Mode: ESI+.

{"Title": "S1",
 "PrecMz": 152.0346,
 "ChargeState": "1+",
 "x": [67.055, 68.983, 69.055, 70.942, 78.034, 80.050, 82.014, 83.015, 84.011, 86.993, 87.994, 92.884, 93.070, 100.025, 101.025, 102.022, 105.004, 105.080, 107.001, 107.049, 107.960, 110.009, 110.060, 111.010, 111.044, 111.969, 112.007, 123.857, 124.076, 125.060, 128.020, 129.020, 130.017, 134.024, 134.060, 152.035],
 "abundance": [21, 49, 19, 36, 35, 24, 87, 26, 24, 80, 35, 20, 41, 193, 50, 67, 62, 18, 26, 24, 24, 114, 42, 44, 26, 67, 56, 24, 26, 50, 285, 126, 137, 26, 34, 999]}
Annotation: Losses from the precursor: C2H2O3 to 78.034. Small ions: 80.050 C5H6N+, 78.034 C5H4N+. No formula scored well. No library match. Eluted at 77 s.

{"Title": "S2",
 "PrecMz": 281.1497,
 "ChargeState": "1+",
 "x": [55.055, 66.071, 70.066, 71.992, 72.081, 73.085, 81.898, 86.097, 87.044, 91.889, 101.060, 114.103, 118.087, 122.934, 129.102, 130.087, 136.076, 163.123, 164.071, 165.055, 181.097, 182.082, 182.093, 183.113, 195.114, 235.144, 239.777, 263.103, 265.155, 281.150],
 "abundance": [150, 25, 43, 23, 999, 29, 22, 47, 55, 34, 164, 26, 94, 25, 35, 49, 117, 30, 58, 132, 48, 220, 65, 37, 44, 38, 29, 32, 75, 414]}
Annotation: [M+H]+ of C14H20N2O4; probably Val-Tyr, CC(C)C(N)C(=O)NC(Cc1ccc(O)cc1)C(=O)O or a near isomer. Eluted at 78 s.
Candidates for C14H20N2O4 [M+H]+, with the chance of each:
Val-Tyr, CC(C)C(N)C(=O)NC(Cc1ccc(O)cc1)C(=O)O (0.82)
something else (0.18)
Assigned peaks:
281.150: C14H21N2O4+ precursor
195.114: C10H15N2O2+ (C4H6O2 lost)
182.082: C9H12NO3+ (C5H9NO lost)
181.097: C9H13N2O2+
165.055: C9H9O3+
164.071: C9H10NO2+
136.076: C8H10NO+
130.087: C6H12NO2+
118.087: C5H12NO2+
101.060: C5H9O2+
87.044: C4H7O2+
86.097: C5H12N+
72.081: C4H10N+
70.066: C4H8N+
55.055: C4H7+

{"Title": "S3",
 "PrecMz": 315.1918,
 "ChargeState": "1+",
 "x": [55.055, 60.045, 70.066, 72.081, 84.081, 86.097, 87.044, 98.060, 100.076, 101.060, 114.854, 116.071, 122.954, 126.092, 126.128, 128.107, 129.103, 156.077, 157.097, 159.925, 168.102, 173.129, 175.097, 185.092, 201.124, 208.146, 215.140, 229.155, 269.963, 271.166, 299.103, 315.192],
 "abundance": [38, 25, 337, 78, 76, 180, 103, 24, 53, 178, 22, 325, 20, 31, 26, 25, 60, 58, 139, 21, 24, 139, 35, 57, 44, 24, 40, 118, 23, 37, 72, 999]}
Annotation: Ion formula probably C15H27N2O5+. Eluted at 79 s.
Assigned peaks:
315.192: C15H27N2O5+ precursor
271.166: C13H23N2O4+ (C2H4O lost)
229.155: C11H21N2O3+ (C4H6O2 lost)
215.140: C10H19N2O3+
201.124: C9H17N2O3+
185.092: C8H13N2O3+
175.097: C8H15O4+
173.129: C8H17N2O2+
168.102: C9H14NO2+
157.097: C7H13N2O2+
129.103: C6H13N2O+
128.107: C7H14NO+
126.128: C8H16N+
126.092: C7H12NO+
116.071: C5H10NO2+
101.060: C5H9O2+
100.076: C5H10NO+
98.060: C5H8NO+
87.044: C4H7O2+
86.097: C5H12N+
84.081: C5H10N+
72.081: C4H10N+
70.066: C4H8N+
60.045: C2H6NO+
55.055: C4H7+

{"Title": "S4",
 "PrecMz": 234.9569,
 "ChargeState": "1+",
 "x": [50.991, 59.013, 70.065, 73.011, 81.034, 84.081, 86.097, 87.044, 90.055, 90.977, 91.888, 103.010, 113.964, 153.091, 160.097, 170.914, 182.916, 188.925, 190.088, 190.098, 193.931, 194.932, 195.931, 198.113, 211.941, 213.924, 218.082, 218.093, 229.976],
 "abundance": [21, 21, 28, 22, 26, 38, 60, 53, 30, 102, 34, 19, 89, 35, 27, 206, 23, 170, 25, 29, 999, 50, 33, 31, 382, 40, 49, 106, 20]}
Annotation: Likely inorganic or metal-containing ion. Eluted at 79 s.

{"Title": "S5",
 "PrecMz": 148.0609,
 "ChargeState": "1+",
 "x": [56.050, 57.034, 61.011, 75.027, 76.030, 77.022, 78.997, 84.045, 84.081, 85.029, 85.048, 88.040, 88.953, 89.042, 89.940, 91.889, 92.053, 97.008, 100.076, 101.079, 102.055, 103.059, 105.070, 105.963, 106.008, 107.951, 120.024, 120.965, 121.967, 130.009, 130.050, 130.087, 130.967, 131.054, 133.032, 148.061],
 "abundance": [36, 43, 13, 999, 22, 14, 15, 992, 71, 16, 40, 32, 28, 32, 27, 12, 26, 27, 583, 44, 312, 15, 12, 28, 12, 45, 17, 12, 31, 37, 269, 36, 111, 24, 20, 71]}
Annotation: Ion formula probably C5H10NO4+. A better scan would help confirm this. Eluted at 81 s.

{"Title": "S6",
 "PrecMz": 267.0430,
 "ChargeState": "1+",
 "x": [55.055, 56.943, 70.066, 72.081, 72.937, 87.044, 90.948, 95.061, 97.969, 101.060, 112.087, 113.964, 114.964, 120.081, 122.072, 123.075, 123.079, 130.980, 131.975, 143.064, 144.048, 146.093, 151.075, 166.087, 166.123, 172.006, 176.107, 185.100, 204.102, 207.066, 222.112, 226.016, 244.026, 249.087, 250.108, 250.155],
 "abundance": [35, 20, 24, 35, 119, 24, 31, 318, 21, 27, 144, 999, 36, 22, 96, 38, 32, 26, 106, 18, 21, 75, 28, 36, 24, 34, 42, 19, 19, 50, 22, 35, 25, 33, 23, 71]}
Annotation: Probably not a sample metabolite as such: iron adduct ion, FeC10H15N2O3+. Eluted at 81 s.

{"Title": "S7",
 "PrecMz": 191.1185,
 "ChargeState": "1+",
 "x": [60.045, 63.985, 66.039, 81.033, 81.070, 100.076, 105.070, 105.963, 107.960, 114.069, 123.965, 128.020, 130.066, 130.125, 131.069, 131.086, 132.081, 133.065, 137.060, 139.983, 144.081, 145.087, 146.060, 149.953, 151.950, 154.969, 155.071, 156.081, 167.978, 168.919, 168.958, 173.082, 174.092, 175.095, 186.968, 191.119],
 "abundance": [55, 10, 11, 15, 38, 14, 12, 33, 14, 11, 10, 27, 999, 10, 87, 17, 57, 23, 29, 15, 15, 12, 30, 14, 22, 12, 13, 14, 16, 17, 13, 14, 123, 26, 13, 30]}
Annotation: Likely Tryptophanol, NC(CO)Cc1c[nH]c2ccccc12 (C11H14N2O, [M+H]+). Likely class: Indoles and derivatives. Eluted at 82 s.
Candidates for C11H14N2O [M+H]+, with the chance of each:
Tryptophanol, NC(CO)Cc1c[nH]c2ccccc12 (0.71)
something else (0.29)
Assigned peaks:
191.119: C11H15N2O+ precursor
174.092: C11H12NO+ (NH3 lost)
132.081: C9H10N+ (piece *Cc1c[nH]c2ccccc12)
130.066: C9H8N+ indolylmethyl (quinolinium)
60.045: C2H6NO+

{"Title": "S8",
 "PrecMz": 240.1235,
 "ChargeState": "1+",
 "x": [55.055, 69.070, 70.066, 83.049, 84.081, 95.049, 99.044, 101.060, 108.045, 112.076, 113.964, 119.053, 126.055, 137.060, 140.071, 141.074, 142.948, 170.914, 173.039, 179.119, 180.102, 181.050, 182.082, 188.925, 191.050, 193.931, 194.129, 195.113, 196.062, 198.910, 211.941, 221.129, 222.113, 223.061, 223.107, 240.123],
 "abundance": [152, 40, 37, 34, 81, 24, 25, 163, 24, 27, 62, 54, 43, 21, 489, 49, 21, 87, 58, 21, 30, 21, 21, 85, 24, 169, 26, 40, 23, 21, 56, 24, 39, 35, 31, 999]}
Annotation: Ion formula probably C12H18NO4+. Eluted at 83 s.
Assigned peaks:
240.123: C12H18NO4+ precursor
222.113: C12H16NO3+ (H2O lost)
196.062: C9H10NO4+ (C3H8 lost)
182.082: C9H12NO3+ (C3H6O lost)
181.050: C9H9O4+ (C3H9N lost)
180.102: C10H14NO2+ (C2H4O2 lost)
140.071: C7H10NO2+
137.060: C8H9O2+
126.055: C6H8NO2+
112.076: C6H10NO+
108.045: C6H6NO+
101.060: C5H9O2+
99.044: C5H7O2+
95.049: C6H7O+
84.081: C5H10N+
83.049: C5H7O+
70.066: C4H8N+
69.070: C5H9+
55.055: C4H7+

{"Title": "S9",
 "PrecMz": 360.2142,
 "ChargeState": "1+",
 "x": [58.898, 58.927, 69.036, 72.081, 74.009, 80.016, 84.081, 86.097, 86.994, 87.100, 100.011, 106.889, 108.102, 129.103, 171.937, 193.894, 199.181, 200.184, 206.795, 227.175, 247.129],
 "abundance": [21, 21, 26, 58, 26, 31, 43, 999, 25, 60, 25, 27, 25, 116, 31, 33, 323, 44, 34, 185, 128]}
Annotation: Ion C16H30N3O6+, likely [M+H]+ of C16H29N3O6; structure open. Eluted at 83 s.
Candidates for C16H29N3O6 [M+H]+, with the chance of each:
Ile-Ile-Asp, CCC(C)C(N)C(=O)NC(C(=O)NC(CC(=O)O)C(=O)O)C(C)CC (0.11)
Ile-Leu-Asp, CCC(C)C(N)C(=O)NC(CC(C)C)C(=O)NC(CC(=O)O)C(=O)O (0.09)
Leu-Ile-Asp, CCC(C)C(NC(=O)C(N)CC(C)C)C(=O)NC(CC(=O)O)C(=O)O (0.08)
Leu-Leu-Asp, CC(C)CC(N)C(=O)NC(CC(C)C)C(=O)NC(CC(=O)O)C(=O)O (0.06)
something else (0.66)
Assigned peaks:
247.129: C10H19N2O5+
227.175: C12H23N2O2+
199.181: C11H23N2O+
129.103: C6H13N2O+
86.097: C5H12N+
84.081: C5H10N+
72.081: C4H10N+

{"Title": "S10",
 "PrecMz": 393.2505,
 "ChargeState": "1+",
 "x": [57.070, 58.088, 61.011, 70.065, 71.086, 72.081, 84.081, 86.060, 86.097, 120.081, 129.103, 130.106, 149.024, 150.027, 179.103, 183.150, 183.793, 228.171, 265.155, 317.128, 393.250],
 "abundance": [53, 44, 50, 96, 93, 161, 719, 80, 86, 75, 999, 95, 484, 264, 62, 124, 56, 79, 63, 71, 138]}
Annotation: [M+H]+ of C20H32N4O4; probably Val-Lys-Phe, CC(C)C(N)C(=O)NC(CCCCN)C(=O)NC(Cc1ccccc1)C(=O)O or a near isomer. Eluted at 84 s.
Candidates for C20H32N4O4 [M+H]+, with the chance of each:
Val-Lys-Phe, CC(C)C(N)C(=O)NC(CCCCN)C(=O)NC(Cc1ccccc1)C(=O)O (0.73)
something else (0.27)
Assigned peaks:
393.250: C20H33N4O4+ precursor
265.155: C14H21N2O3+
228.171: C11H22N3O2+
183.150: C10H19N2O+
179.103: C6H15N2O4+
149.024: C8H5O3+
129.103: C6H13N2O+
120.081: C8H10N+
86.097: C5H12N+
86.060: C4H8NO+
84.081: C5H10N+
72.081: C4H10N+
71.086: C5H11+
70.065: C4H8N+
57.070: C4H9+

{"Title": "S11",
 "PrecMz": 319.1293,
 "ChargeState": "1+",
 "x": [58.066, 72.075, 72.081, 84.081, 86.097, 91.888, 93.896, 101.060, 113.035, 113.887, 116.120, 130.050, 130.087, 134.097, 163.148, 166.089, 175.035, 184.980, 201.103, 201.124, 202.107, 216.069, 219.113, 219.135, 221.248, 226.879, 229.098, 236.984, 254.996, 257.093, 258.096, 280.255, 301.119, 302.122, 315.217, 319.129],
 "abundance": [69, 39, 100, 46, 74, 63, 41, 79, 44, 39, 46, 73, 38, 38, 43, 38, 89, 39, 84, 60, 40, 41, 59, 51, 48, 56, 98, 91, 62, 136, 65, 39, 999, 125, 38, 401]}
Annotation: Ion C16H19N2O5+, likely [M+H]+ of C16H18N2O5; structure open. A better scan would help confirm this. Eluted at 84 s.
Assigned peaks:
319.129: C16H19N2O5+ precursor
301.119: C16H17N2O4+ (H2O lost)
257.093: C14H13N2O3+ (C2H6O2 lost)
229.098: C13H13N2O2+ (C3H6O3 lost)
219.113: C12H15N2O2+
201.103: C12H13N2O+
175.035: C5H7N2O5+
130.050: C5H8NO3+
113.035: C4H5N2O2+
101.060: C5H9O2+
86.097: C5H12N+
84.081: C5H10N+
72.081: C4H10N+
58.066: C3H8N+

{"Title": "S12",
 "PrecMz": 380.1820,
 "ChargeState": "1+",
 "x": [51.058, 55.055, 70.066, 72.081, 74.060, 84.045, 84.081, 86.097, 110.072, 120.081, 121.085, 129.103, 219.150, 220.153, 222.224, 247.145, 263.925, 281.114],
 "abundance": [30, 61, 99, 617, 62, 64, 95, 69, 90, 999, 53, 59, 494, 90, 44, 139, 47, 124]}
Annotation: Tentatively Val-Phe-Asp, CC(C)C(N)C(=O)NC(Cc1ccccc1)C(=O)NC(CC(=O)O)C(=O)O or a related isomer (C18H25N3O6, [M+H]+). Eluted at 84 s.
Candidates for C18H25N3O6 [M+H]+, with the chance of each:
Val-Phe-Asp, CC(C)C(N)C(=O)NC(Cc1ccccc1)C(=O)NC(CC(=O)O)C(=O)O (0.63)
something else (0.37)
Assigned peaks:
281.114: C13H17N2O5+ (C5H9NO lost)
247.145: C14H19N2O2+
219.150: C13H19N2O+
129.103: C6H13N2O+
120.081: C8H10N+
110.072: C5H8N3+
86.097: C5H12N+
84.081: C5H10N+
84.045: C4H6NO+
74.060: C3H8NO+
72.081: C4H10N+
70.066: C4H8N+
55.055: C4H7+

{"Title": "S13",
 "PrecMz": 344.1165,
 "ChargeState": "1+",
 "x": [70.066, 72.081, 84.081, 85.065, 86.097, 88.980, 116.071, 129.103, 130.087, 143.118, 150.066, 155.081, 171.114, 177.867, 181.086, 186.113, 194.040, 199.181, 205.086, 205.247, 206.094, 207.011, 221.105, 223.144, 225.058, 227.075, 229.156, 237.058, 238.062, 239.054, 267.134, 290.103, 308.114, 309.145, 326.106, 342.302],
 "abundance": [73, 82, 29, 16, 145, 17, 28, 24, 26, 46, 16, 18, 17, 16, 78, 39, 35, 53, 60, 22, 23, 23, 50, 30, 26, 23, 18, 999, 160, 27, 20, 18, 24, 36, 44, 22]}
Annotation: Small ions: 86.097 C5H12N+, 72.081 C4H10N+, 70.066 C4H8N+. No formula scored well. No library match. Eluted at 85 s.

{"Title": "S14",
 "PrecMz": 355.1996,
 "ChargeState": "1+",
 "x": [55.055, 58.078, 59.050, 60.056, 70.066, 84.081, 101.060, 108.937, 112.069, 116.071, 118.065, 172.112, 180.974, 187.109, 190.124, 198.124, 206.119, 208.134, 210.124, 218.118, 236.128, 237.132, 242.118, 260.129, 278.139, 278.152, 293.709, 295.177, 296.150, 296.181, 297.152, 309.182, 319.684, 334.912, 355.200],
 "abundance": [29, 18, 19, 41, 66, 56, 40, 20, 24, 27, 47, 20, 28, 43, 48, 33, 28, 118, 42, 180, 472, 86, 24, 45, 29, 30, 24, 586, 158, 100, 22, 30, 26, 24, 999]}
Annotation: Small ions: 118.065 C8H8N+, 101.060 C5H9O2+, 84.081 C5H10N+, 70.066 C4H8N+. No formula scored well. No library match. Eluted at 85 s.

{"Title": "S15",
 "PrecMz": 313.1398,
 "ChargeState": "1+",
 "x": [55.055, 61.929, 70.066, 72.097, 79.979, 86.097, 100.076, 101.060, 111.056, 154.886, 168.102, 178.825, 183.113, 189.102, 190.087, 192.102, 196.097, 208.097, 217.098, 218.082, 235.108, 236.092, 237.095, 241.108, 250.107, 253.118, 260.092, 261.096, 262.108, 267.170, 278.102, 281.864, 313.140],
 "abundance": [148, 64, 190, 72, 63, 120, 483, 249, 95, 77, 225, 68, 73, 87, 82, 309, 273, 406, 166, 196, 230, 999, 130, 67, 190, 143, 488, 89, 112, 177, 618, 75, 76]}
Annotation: Ion formula probably C14H21N2O6+. Eluted at 85 s.
Assigned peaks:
313.140: C14H21N2O6+ precursor
278.102: C14H16NO5+ (H2O + NH3 lost)
260.092: C14H14NO4+ (2 H2O + NH3 lost)
253.118: C12H17N2O4+ (C2H4O2 lost)
250.107: C13H16NO4+ (CH5NO2 lost)
241.108: C12H17O5+ (C2H4N2O lost)
236.092: C12H14NO4+ (C2H7NO2 lost)
235.108: C12H15N2O3+ (C2H6O3 lost)
218.082: C12H12NO3+ (C2H9NO3 lost)
217.098: C12H13N2O2+ (C2H8O4 lost)
208.097: C11H14NO3+
196.097: C10H14NO3+
192.102: C11H14NO2+
190.087: C11H12NO2+
189.102: C11H13N2O+
183.113: C9H15N2O2+
168.102: C9H14NO2+
111.056: C5H7N2O+
101.060: C5H9O2+
100.076: C5H10NO+
86.097: C5H12N+
70.066: C4H8N+
55.055: C4H7+

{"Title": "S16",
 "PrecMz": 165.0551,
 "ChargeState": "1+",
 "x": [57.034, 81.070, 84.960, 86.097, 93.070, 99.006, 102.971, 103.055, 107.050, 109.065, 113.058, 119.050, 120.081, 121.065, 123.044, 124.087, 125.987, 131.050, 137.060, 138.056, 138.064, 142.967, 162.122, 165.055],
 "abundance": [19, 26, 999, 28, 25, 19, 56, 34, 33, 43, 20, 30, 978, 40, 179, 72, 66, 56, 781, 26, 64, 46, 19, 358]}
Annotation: Losses from the precursor: CO to 137.060, C2H2O to 123.044. Small ions: 137.060 C8H9O2+, 123.044 C7H7O2+. No formula scored well. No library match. Eluted at 86 s.

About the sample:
Organism or sample type: Homo sapiens
MS platform: Q Exactive
This injection: material: feces; extract: methanol-water (1:1); treatment: vegan diet; material form: aqueous; method: Q Exactive, C18 reverse phase, positive mode
Project: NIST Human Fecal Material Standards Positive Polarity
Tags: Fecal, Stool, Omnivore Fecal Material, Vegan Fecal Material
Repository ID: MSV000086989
